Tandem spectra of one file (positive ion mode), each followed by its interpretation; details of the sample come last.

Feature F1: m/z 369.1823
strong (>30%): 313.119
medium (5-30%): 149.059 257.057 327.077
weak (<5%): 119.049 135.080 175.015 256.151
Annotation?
Ion formula probably C21H25N2O4+. This scan alone may not settle the call. RT 11.8 min.
Peaks: 313.119 = C17H17N2O4+; 257.057 = C13H9N2O4+; 149.059 = C9H9O2+; 135.080 = C9H11O+; 119.049 = C8H7O+

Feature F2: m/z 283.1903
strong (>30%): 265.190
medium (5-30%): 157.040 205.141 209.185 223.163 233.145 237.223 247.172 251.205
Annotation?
Ion formula probably C16H27O4+. This scan alone may not settle the call. Some main peaks are unassigned, so the spectrum may be mixed. RT 11.9 min.

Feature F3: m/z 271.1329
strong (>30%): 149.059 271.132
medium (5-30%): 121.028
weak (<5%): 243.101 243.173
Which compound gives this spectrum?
[M+H]+ of C17H18O3; a weak lead is bis(4-ethoxyphenyl)methanone, CCOc1ccc(C(=O)c2ccc(OCC)cc2)cc1 or something close to it. RT 12.0 min.
Peaks: 271.132 = C17H19O3+ (precursor); 243.101 = C15H15O3+; 149.059 = C9H9O2+; 121.028 = C7H5O2+
Chance of each structure for C17H18O3 [M+H]+: bis(4-ethoxyphenyl)methanone, CCOc1ccc(C(=O)c2ccc(OCC)cc2)cc1: 44%; bis(3-ethyl-4-hydroxyphenyl)methanone, CCc1cc(C(=O)c2ccc(O)c(CC)c2)ccc1O: 3%; none of these: 53%

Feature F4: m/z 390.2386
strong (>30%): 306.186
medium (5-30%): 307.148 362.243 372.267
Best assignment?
Ion formula C21H32N3O4+; adduct and structure open. This scan alone may not settle the call. RT 12.1 min.

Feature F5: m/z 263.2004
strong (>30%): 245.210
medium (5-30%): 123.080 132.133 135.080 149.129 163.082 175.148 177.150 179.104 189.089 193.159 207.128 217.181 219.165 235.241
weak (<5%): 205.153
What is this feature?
Ion formula probably C17H27O2+. This scan alone may not settle the call. Some main peaks are unassigned, so the spectrum may be mixed. RT 12.2 min.

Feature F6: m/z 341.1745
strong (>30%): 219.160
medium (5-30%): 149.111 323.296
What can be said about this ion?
Ion formula C21H25O4+; adduct and structure open. This scan alone may not settle the call. RT 12.3 min.

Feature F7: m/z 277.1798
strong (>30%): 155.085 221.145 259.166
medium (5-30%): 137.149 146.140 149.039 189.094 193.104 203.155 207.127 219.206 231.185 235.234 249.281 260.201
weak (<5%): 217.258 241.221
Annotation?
Ion formula C17H25O3+; adduct and structure open. This scan alone may not settle the call. Some main peaks are unassigned, so the spectrum may be mixed. RT 12.3 min.

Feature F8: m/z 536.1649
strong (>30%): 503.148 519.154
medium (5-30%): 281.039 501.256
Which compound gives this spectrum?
Likely siloxane background ion. This scan alone may not settle the call. RT 12.4 min.

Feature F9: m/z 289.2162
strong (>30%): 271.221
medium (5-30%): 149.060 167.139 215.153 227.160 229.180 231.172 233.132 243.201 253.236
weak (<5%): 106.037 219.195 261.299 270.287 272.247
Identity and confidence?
Ion formula C19H29O2+; adduct and structure open. This scan alone may not settle the call. Some main peaks are unassigned, so the spectrum may be mixed. RT 12.5 min.

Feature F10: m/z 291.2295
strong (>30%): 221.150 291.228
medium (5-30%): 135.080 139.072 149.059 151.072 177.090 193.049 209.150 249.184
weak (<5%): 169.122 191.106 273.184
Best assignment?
Ion formula probably C17H32NaO2+. This ion alone may not settle the call. RT 12.6 min.
Peaks: 291.228 = C17H32NaO2+ (precursor); 249.184 = C14H26NaO2+; 221.150 = C12H22NaO2+; 209.150 = C11H22NaO2+; 169.122 = C10H17O2+; 151.072 = C7H12NaO2+; 139.072 = C6H12NaO2+

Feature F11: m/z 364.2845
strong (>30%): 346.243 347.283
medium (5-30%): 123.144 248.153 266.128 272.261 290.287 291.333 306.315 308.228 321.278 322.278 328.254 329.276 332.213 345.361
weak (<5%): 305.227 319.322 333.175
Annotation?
Ion formula probably C22H38NO3+. This scan alone may not settle the call. RT 12.7 min.

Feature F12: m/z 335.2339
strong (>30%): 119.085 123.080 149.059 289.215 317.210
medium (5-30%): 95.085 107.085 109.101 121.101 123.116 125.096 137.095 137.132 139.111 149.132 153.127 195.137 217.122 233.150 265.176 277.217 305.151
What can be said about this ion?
Fragments with one fitting formula: 149.132 C11H17+, 137.132 C10H17+, 123.116 C9H15+, 121.101 C9H13+, 119.085 C9H11+, 109.101 C8H13+, 107.085 C8H11+, 95.085 C7H11+. RT 12.7 min.

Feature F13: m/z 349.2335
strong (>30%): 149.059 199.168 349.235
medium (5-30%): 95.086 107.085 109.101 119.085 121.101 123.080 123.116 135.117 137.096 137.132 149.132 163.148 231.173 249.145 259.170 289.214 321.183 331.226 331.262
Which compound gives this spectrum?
Ranked ion formulas (unconfirmed): C21H33O4+ 0.63. Assuming C21H33O4+: assigned ions: 331.226 C21H31O3+, 289.214 C19H29O2+, 259.170 C17H23O2+, 231.173 C16H23O+, 199.168 C12H23O2+, 163.148 C12H19+, 149.132 C11H17+, 149.059 C9H9O2+, 137.132 C10H17+, 137.096 C9H13O+, 135.117 C10H15+, 123.116 C9H15+, 123.080 C8H11O+, 121.101 C9H13+, 119.085 C9H11+, 109.101 C8H13+, 107.085 C8H11+, 95.086 C7H11+. RT 12.8 min.

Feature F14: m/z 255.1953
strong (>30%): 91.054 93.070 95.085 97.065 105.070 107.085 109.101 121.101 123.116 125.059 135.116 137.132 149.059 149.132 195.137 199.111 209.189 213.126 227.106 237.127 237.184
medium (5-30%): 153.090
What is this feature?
Likely formula C15H26O3 ([M+H]+, ion C15H27O3+). RT 12.9 min.
Peaks: 237.184 = C15H25O2+; 209.189 = C14H25O+; 195.137 = C12H19O2+; 153.090 = C9H13O2+; 149.132 = C11H17+; 137.132 = C10H17+; 135.116 = C10H15+; 125.059 = C7H9O2+; 123.116 = C9H15+; 121.101 = C9H13+; 109.101 = C8H13+; 107.085 = C8H11+; 105.070 = C8H9+; 97.065 = C6H9O+; 95.085 = C7H11+; 93.070 = C7H9+; 91.054 = C7H7+

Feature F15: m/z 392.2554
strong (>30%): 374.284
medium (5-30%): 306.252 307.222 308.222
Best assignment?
Ion formula probably C21H34N3O4+. This scan alone may not settle the call. Some main peaks are unassigned, so the spectrum may be mixed. RT 12.9 min.

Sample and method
Organism: Homo sapiens
Mass spectrometer: LTQ Orbitrap Velos
Time: 24 h
Treatment: icMERS-CoV infection
Method: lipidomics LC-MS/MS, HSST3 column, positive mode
Material: primary lung fibroblasts
Dataset: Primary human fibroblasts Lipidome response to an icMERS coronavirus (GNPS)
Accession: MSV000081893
